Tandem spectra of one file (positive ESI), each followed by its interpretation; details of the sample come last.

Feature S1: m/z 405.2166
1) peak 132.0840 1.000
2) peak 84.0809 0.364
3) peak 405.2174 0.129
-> Small ions: 84.0809 C5H10N+. Formula candidates: C17H33N4O5S+ 0.08. RT = 132 s

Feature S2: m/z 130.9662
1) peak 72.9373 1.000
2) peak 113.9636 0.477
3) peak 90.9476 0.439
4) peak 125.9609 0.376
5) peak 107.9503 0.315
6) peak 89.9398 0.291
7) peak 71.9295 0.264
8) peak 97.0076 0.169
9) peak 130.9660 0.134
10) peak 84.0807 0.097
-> Likely inorganic or metal-containing ion. RT = 94 s

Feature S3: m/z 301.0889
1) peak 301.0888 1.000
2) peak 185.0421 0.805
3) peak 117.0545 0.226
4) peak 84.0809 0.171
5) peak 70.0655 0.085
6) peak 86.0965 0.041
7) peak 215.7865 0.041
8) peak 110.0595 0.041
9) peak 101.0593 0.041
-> Small ions: 117.0545 C5H9O3+, 86.0965 C5H12N+, 84.0809 C5H10N+, 70.0655 C4H8N+. RT = 134 s

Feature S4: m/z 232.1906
1) peak 232.1905 1.000 C12H26NO3+ precursor
2) peak 101.0597 0.406 C5H9O2+
3) peak 118.0865 0.162 C5H12NO2+
4) peak 55.0549 0.161 C4H7+
5) peak 100.0757 0.100 C5H10NO+
6) peak 84.9599 0.079
7) peak 176.9383 0.069
8) peak 118.0501 0.068 C4H8NO3+
9) peak 56.0501 0.064 C3H6N+
10) peak 158.9286 0.049
-> Tentative composition C12H26NO3+. RT = 124 s

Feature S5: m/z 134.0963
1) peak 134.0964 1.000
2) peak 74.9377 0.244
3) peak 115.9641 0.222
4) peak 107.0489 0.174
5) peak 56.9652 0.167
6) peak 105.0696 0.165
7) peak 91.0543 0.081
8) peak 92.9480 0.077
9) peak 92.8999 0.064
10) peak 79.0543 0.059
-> Composition C9H12N+; not identified further. May be an in-source fragment. RT = 114 s

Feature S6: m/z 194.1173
1) peak 194.1173 1.000 C11H16NO2+ precursor
2) peak 135.0438 0.695 C8H7O2+ (C3H9N lost)
3) peak 58.0655 0.219 C3H8N+
4) peak 107.0491 0.024
5) peak 136.0476 0.017
6) peak 105.0698 0.015
-> C11H16NO2+; most likely C11H16NO2 as [M]+. No structure assigned. RT = 97 s.
Chance of each structure for C11H16NO2 [M]+: 50% (4-carboxyphenyl)methyl-trimethylazanium, C[N+](C)(C)Cc1ccc(C(=O)O)cc1; 6% (3-carboxyphenyl)methyl-trimethylazanium, C[N+](C)(C)Cc1cccc(C(=O)O)c1; 44% other

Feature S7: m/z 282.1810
1) peak 238.1905 1.000 C13H24N3O+ (CO2 lost)
2) peak 114.0911 0.975 C6H12NO+
3) peak 82.0651 0.897 C5H8N+
4) peak 282.1776 0.654 C14H24N3O3+ precursor
5) peak 264.0182 0.472
6) peak 205.1330 0.195 C12H17N2O+ (C2H7NO2 lost)
7) peak 88.1081 0.090
8) peak 84.0807 0.090 C5H10N+
9) peak 169.0200 0.085
-> Tentative composition C14H24N3O3+. Another ion of the same compound would help confirm this. RT = 92 s

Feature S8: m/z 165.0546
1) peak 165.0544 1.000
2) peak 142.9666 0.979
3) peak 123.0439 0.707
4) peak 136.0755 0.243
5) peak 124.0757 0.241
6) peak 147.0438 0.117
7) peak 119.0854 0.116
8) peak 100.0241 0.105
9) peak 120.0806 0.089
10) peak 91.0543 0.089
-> Composition C9H9O3+; not identified further. RT = 131 s

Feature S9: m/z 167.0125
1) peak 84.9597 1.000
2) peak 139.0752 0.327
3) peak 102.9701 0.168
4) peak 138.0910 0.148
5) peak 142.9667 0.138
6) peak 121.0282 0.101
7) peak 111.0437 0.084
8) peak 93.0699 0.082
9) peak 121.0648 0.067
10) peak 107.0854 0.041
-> Likely calcium adduct ion: CaC5H7N2O2+. RT = 107 s

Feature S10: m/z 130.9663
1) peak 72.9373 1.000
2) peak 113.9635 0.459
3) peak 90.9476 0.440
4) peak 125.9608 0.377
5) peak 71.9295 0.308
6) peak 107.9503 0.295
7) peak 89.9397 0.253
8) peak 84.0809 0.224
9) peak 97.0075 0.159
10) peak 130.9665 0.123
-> Likely inorganic or metal-containing ion. RT = 125 s

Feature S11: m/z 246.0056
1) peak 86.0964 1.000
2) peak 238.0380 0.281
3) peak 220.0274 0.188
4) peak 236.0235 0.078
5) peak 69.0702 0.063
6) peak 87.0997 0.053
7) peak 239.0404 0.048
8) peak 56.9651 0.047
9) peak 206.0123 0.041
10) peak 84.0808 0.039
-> Not annotated. RT = 97 s

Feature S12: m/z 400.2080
1) peak 400.2067 1.000 C18H30N3O7+ precursor
2) peak 110.0710 0.444 C5H8N3+
3) peak 354.2011 0.410 C17H28N3O5+ (CH2O2 lost)
4) peak 156.0764 0.127 C6H10N3O2+
5) peak 339.1937 0.078
6) peak 95.0603 0.073 C5H7N2+
-> C18H30N3O7+; most likely C18H29N3O7 as [M+H]+. No structure assigned. A better scan would help confirm this. RT = 118 s.
Chance of each structure for C18H29N3O7 [M+H]+: 9% O=C(CCCCCCCC(=O)OCC(O)CO)NC(Cc1cnc[nH]1)C(=O)O (in silico); 3% CCC(CO)(CO)COC(=O)CCCCC(=O)NC(Cc1cnc[nH]1)C(=O)O (in silico); 88% other

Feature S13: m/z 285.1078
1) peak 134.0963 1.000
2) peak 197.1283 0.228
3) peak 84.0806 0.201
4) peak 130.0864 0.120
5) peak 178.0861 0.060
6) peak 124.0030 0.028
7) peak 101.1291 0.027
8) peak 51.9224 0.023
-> Formula candidates: C12H17N2O6+ 0.88. Top candidate: [M+H]+ of C12H16N2O6. Under C12H17N2O6+: fragments: 197.1283 C10H17N2O2+, 178.0861 C10H12NO2+, 134.0963 C9H12N+, 130.0864 C6H12NO2+, 84.0806 C5H10N+. RT = 112 s

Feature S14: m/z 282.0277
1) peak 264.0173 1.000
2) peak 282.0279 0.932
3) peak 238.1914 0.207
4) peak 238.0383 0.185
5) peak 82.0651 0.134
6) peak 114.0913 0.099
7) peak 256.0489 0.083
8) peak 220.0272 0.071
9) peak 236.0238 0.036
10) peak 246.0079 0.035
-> Precursor loses H2O to 264.0173, CO2 to 238.0383. Small ions: 114.0913 C6H12NO+, 82.0651 C5H8N+. Formula candidates: C8H12NO8S+ 0.35; C10H14KNO4P+ 0.12. RT = 101 s

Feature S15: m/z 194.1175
1) peak 194.1173 1.000 C11H16NO2+ precursor
2) peak 135.0439 0.646 C8H7O2+ (C3H9N lost)
3) peak 58.0656 0.179 C3H8N+
4) peak 150.1273 0.043 C10H16N+ (CO2 lost)
5) peak 107.0490 0.019
6) peak 136.0475 0.014
-> [M]+ of C11H16NO2; a weak lead is (4-carboxyphenyl)methyl-trimethylazanium, C[N+](C)(C)Cc1ccc(C(=O)O)cc1 or something close to it. RT = 127 s.
Chance of each structure for C11H16NO2 [M]+: 50% (4-carboxyphenyl)methyl-trimethylazanium, C[N+](C)(C)Cc1ccc(C(=O)O)cc1; 6% (3-carboxyphenyl)methyl-trimethylazanium, C[N+](C)(C)Cc1cccc(C(=O)O)c1; 44% other

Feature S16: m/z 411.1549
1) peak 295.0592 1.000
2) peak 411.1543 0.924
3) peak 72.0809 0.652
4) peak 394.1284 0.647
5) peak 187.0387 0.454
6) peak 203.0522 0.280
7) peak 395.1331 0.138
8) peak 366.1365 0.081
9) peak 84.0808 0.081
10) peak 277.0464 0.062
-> Precursor loses NH3 to 394.1284. Formula candidates: C22H23N2O6+ 0.89; C14H27N4O8S+ 0.09. Under C22H23N2O6+: main product ions: 394.1284 C22H20NO6+, 295.0592 C17H11O5+, 277.0464 C12H9N2O6+, 187.0387 C11H7O3+, 84.0808 C5H10N+, 72.0809 C4H10N+. RT = 130 s

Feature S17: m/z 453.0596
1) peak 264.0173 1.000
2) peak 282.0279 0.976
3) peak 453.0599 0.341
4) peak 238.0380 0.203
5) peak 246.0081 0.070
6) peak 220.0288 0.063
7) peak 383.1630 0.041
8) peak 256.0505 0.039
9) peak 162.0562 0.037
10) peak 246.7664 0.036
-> Formula candidates: C18H17N2O10S+ 0.85. Top candidate: [M+H]+ of C18H16N2O10S. Under C18H17N2O10S+: main product ions: 282.0279 C8H12NO8S+, 264.0173 C8H10NO7S+. RT = 97 s

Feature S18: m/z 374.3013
1) peak 286.2009 1.000 C15H28NO4+ (C4H12N2 lost)
2) peak 374.3011 0.841 C19H40N3O4+ precursor
3) peak 72.0809 0.702 C4H10N+
4) peak 357.2736 0.693 C19H37N2O4+ (NH3 lost)
5) peak 268.1899 0.505
6) peak 287.2041 0.083
7) peak 303.2278 0.083 C15H31N2O4+ (C4H9N lost)
8) peak 84.0809 0.076 C5H10N+
9) peak 285.2184 0.059 C15H29N2O3+ (C4H11NO lost)
10) peak 147.1161 0.042 C11H15+
-> C19H40N3O4+; most likely C19H39N3O4 as [M+H]+. No structure assigned. RT = 126 s.
Chance of each structure for C19H39N3O4 [M+H]+: 9% NCCCCNCCCNC(=O)CCCCCCCC(=O)OCCCO (in silico); 4% NCCCCNCCCNC(=O)CC(O)CCCCCCCCC(=O)O (in silico); 87% other

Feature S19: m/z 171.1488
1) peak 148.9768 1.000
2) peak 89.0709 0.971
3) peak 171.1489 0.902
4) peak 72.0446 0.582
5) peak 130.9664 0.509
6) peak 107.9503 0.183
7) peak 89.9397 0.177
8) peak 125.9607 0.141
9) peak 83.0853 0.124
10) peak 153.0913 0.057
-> Tentative composition C9H19N2O+. RT = 101 s

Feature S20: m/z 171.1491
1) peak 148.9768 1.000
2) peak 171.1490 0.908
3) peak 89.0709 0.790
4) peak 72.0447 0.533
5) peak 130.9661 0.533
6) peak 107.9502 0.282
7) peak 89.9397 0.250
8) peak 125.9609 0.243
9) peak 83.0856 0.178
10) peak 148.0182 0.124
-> Tentative composition C9H19N2O+. RT = 131 s

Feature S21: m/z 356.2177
1) peak 356.2166 1.000 C17H30N3O5+ precursor
2) peak 110.0712 0.582 C5H8N3+
3) peak 310.2123 0.252 C16H28N3O3+ (CH2O2 lost)
4) peak 156.0769 0.237 C6H10N3O2+
5) peak 84.0809 0.068 C5H10N+
-> Composition C17H30N3O5+; not identified further. A better scan would help confirm this. RT = 118 s

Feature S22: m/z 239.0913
1) peak 165.0545 1.000 C9H9O3+ (C3H6O2 lost)
2) peak 239.0902 0.311 C12H15O5+ precursor
3) peak 221.0804 0.139 C12H13O4+ (H2O lost)
4) peak 123.0439 0.123 C7H7O2+
5) peak 221.1285 0.113
6) peak 179.0700 0.046 C10H11O3+ (C2H4O2 lost)
7) peak 175.1233 0.038
8) peak 166.0581 0.037
9) peak 84.0806 0.025
10) peak 194.0261 0.022
-> C12H15O5+; most likely C12H14O5 as [M+H]+. No structure assigned. A better scan would help confirm this. RT = 129 s

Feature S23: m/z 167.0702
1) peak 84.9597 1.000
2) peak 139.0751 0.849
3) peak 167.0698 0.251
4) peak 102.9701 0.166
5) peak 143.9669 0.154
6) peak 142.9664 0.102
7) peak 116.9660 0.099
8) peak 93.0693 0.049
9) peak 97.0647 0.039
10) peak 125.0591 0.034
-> Tentative composition C9H11O3+. Much of the strong signal is not assigned to this ion. RT = 91 s

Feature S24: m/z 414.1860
1) peak 156.0767 1.000 C6H10N3O2+
2) peak 110.0713 0.825 C5H8N3+
3) peak 231.7839 0.068
4) peak 229.7937 0.068
5) peak 168.9173 0.066
6) peak 292.9174 0.066
7) peak 73.9154 0.047
-> C18H28N3O8+; most likely C18H27N3O8 as [M+H]+. No structure assigned. RT = 102 s.
Chance of each structure for C18H27N3O8 [M+H]+: 6% CC(C)OC(=O)CC(O)(CC(=O)NC(Cc1cnc[nH]1)C(=O)O)C(=O)OC(C)C (in silico); 4% CC(C)OC(=O)CC(O)(CC(=O)OC(C)C)C(=O)NC(Cc1cnc[nH]1)C(=O)O (in silico); 90% other

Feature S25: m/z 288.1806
1) peak 288.1796 1.000 C14H26NO5+ precursor
2) peak 112.0756 0.538 C6H10NO+
3) peak 229.0975 0.297
4) peak 206.1539 0.278 C13H20NO+ (CH6O4 lost)
5) peak 140.0701 0.274 C7H10NO2+
6) peak 101.0594 0.120 C5H9O2+
7) peak 156.0801 0.097 C11H10N+
8) peak 252.1576 0.091
9) peak 60.0812 0.084 C3H10N+
10) peak 234.1495 0.079 C14H20NO2+ (3 H2O lost)
-> C14H26NO5+; most likely C14H25NO5 as [M+H]+. No structure assigned. A better scan would help confirm this. RT = 122 s

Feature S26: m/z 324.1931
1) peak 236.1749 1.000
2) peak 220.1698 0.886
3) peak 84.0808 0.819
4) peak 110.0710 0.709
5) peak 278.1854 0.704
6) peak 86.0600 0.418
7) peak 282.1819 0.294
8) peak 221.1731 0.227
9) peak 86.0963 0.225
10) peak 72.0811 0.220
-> Precursor loses C2H2O to 282.1819. Small ions: 110.0710 C5H8N3+, 86.0963 C5H12N+, 86.0600 C4H8NO+, 84.0808 C5H10N+, 72.0811 C4H10N+. RT = 132 s

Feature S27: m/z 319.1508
1) peak 277.1288 1.000 C13H17N4O3+ (CH2N2 lost)
2) peak 319.1509 0.735 C14H19N6O3+ precursor
3) peak 302.1238 0.636 C14H16N5O3+ (NH3 lost)
4) peak 259.1184 0.219 C13H15N4O2+ (CH4N2O lost)
5) peak 231.0764 0.146 C12H11N2O3+ (C2H8N4 lost)
6) peak 233.1389 0.085 C12H17N4O+ (C2H2N2O2 lost)
7) peak 284.1137 0.085 C14H14N5O2+ (H2O + NH3 lost)
8) peak 278.1321 0.079
9) peak 303.1273 0.060
10) peak 132.0442 0.025
-> Tentative composition C14H19N6O3+. RT = 115 s

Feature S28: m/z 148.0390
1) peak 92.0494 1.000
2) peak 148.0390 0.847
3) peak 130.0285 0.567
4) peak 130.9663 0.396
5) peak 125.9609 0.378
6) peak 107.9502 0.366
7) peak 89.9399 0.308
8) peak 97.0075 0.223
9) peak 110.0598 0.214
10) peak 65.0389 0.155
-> Composition C8H6NO2+; not identified further. RT = 100 s

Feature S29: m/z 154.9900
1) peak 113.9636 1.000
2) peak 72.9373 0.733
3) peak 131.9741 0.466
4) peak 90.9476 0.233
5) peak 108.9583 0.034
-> Likely inorganic or metal-containing ion. RT = 108 s

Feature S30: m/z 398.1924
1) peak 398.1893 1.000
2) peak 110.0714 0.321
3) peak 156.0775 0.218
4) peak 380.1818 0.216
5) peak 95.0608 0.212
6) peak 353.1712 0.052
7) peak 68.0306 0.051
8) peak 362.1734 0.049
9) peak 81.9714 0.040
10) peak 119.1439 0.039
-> Precursor loses H2O to 380.1818, CH3NO to 353.1712. Small ions: 95.0608 C5H7N2+. Formula candidates: C19H24N7O3+ 0.31; C18H28N3O7+ 0.14. RT = 119 s

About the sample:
Species: Mus musculus
MS platform: Q Exactive
Sample: method: C18 reverse phase, positive mode, Q Exactive; strain: C57BL/6N; latitude and longitude as deposited: 42.06 N, 87.67 W; extract: methanol-water (1:1); material: stool; time: surgery; treatment: MV; sleep: ad libitum
Data set: ONR Primary - Stool
